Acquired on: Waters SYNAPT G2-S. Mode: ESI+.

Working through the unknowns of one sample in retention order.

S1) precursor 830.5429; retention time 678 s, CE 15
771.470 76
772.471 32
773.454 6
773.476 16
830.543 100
Tentatively the lipid PC O-38:6 (C46H82NO7P, [M+K]+). Another ion of the same compound would help confirm this.
Fragment ions: 771.470: C43H73KO7P+; 830.543: C46H82KNO7P+ precursor

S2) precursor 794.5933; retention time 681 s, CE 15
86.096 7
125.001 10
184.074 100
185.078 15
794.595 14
Tentatively the lipid PC 34:0;O2 (C42H84NO10P, [M+H]+). A better scan would help confirm this.
Fragment ions: 86.096: C5H12N+; 125.001: C2H6O4P+; 184.074: C5H15NO4P+; 794.595: C42H85NO10P+ precursor

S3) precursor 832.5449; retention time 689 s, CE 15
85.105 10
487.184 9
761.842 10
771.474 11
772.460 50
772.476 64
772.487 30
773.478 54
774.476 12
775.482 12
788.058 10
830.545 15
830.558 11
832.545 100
Best ion formula, uncertain: C42H84KNO10P+. Another ion of the same compound would help confirm this.
Fragment ions: 772.487: C39H76KNO9P+; 773.478: C39H75KO10P+; 775.482: C39H77KO10P+; 832.545: C42H84KNO10P+ precursor

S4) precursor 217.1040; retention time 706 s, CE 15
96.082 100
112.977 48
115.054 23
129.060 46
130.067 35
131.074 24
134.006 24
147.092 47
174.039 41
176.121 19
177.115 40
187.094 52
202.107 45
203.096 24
Mass differences fit CH2O to 187.094. Small ions: 96.082 C6H10N+.

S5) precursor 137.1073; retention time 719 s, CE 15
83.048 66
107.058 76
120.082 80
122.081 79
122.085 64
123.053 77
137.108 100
C8H13N2+; most likely C8H12N2 as [M+H]+. No structure assigned. The spectrum may be mixed.

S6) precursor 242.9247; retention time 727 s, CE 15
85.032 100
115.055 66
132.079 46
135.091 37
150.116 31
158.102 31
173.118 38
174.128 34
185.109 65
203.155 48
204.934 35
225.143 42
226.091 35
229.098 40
Unknown. The spectrum may be mixed.

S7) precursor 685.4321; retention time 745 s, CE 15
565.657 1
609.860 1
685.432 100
The ion is C42H63NaO4P+. Another ion of the same compound would help confirm this.

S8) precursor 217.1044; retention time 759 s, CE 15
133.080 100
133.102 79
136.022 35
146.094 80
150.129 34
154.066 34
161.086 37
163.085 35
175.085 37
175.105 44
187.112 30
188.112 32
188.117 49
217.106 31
Small ions: 133.102 C10H13+.

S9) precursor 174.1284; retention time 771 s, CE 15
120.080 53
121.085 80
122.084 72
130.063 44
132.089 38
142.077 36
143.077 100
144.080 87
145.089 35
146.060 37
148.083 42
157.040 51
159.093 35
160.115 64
No confident match or formula. The spectrum may be mixed.

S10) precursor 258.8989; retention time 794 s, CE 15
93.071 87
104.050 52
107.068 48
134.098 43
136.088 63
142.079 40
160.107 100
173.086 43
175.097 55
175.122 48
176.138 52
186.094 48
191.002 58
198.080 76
Not annotated.

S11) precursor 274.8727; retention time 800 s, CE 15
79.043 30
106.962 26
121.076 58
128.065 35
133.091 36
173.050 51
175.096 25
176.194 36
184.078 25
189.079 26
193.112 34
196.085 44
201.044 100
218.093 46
No annotation.

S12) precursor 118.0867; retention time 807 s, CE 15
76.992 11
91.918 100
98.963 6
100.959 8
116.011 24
Best ion formula, uncertain: C5H12NO2+. Some main peaks are unassigned, so the spectrum may be mixed. The spectrum may be mixed.

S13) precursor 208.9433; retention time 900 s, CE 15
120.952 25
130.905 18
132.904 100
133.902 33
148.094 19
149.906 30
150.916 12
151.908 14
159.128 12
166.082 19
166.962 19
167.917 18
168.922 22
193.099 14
Reads as inorganic or metal-containing ion. A better scan would help confirm this.
